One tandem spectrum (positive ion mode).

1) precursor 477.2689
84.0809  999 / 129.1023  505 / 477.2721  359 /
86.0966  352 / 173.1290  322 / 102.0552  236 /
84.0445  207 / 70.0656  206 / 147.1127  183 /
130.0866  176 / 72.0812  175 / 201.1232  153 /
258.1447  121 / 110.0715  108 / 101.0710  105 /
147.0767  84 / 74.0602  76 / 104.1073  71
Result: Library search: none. No confident formula. Low-mass fragments fit 173.1290 C8H17N2O2+, 147.1127 C6H15N2O2+, 147.0767 C5H11N2O3+, 130.0866 C6H12NO2+, 110.0715 C5H8N3+, 104.1073 C5H14NO+, 102.0552 C4H8NO2+, 101.0710 C4H9N2O+, 86.0966 C5H12N+, 84.0809 C5H10N+, 84.0445 C4H6NO+, 74.0602 C3H8NO+, 72.0812 C4H10N+, 70.0656 C4H8N+. Often a marker: 86.0966 (leucine or isoleucine immonium), 84.0809 (lysine or pipecolate immonium), 84.0445 (glutamate or glutamine fragment); isomers are possible. It comes off at 21 s.

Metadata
Sample origin: Mus musculus
Acquired on: Q Exactive
Material: colon
Method: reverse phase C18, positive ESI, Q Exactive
Extract: methanol-water (1:1)
Dataset: ABX 3D Mouse Plates 1-16
